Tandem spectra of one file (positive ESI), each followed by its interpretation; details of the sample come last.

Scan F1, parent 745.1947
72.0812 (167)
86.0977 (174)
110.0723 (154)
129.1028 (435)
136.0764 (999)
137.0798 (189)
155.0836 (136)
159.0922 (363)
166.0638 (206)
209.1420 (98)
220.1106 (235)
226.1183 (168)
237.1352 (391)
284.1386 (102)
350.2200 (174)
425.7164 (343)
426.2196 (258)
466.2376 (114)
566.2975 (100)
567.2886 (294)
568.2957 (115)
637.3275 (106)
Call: Small ions: 159.0922 C10H11N2+, 86.0977 C5H12N+, 72.0812 C4H10N+. Commonly read as 159.0922 (tryptophan immonium), 86.0977 (leucine or isoleucine immonium), though other structures fit. Retention 4.3 min.

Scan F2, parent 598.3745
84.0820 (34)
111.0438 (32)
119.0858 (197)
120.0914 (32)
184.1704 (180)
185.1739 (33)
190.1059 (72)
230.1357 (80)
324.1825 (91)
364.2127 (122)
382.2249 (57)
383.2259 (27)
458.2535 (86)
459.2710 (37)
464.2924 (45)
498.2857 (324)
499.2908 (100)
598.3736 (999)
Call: Small ions: 119.0858 C9H11+, 84.0820 C5H10N+. Retention 5.4 min.

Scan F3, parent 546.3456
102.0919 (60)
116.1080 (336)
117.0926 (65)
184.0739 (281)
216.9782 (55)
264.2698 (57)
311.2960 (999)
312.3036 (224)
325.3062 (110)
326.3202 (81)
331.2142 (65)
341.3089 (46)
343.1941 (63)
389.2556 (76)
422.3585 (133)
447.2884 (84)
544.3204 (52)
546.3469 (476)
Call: Small ions: 117.0926 C6H13O2+, 116.1080 C6H14NO+, 102.0919 C5H12NO+. Candidate ion formulas, none certain: C31H48NO7+ (score 0.24, explains 82%). Retention 7.9 min.

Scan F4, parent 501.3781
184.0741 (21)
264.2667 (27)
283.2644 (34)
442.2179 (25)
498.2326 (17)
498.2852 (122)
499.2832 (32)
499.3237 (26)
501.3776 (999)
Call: Tentative composition C26H54NaO7+. Another ion of the same compound would help confirm this. Retention 8.0 min.

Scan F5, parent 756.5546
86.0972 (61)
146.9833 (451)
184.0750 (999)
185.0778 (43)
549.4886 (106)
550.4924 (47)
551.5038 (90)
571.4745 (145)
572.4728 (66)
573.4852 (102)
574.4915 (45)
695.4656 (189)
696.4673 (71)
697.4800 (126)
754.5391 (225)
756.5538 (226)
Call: Likely formula C42H78NO8P ([M+H]+, ion C42H79NO8P+). Class: Glycerophospholipids. Confidence 0.87. Retention 9.1 min.
Peak assignments: 86.0972 = C5H12N+; 184.0750 = C5H15NO4P+; 549.4886 = C35H65O4+; 571.4745 = C37H63O4+; 572.4728 = C36H62NO4+; 756.5538 = C42H79NO8P+ (precursor)

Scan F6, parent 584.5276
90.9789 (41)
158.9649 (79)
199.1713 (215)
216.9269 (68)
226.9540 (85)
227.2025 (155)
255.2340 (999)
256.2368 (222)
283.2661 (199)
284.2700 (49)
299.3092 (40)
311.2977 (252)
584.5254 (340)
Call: Candidate ion formulas, none certain: C35H70NO5+ (score 0.73, explains 56%). If C35H70NO5+: assigned ions: 311.2977 C20H39O2+, 283.2661 C18H35O2+, 255.2340 C16H31O2+, 227.2025 C14H27O2+, 199.1713 C12H23O2+. Retention 10.8 min.

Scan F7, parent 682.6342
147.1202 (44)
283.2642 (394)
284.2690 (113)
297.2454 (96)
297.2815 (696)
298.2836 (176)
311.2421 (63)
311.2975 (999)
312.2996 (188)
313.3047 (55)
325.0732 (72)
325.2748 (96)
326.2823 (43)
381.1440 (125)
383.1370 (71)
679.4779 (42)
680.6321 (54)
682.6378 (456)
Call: Tentative composition C42H84NO5+. Confidence 0.64. Retention 10.8 min.
Peak assignments: 283.2642 = C18H35O2+; 297.2454 = C18H33O3+; 297.2815 = C19H37O2+; 311.2975 = C20H39O2+; 325.2748 = C20H37O3+
Chance of each structure for C42H83NO5 [M+H]+: CCCCCCCCCCCCCCCCCC(=O)OCCN(CCO)CCOC(=O)CCCCCCCCCCCCCCCCC (0.30); something else (0.70)

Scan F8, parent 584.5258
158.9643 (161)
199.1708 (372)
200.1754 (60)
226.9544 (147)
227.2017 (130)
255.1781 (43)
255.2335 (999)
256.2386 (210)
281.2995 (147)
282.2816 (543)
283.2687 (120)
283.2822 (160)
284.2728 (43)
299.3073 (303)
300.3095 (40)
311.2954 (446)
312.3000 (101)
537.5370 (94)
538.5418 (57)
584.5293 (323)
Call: Candidate ion formulas, none certain: C35H70NO5+ (score 0.53, explains 44%). If C35H70NO5+: fragment formulas: 311.2954 C20H39O2+, 282.2816 C18H36NO+, 255.2335 C16H31O2+, 227.2017 C14H27O2+, 199.1708 C12H23O2+. Retention 11.5 min.

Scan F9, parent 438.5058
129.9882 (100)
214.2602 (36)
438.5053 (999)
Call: Likely inorganic or metal-containing ion. Confidence 0.80. Retention 11.6 min.

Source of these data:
Organism: Mus musculus
Mass spectrometer: impact
Preparation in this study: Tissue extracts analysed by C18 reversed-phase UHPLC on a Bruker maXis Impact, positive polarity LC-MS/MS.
Sample: material: cervix; method: C18 RP-UHPLC positive maXis Impact; treatment: Trichomonas colonization
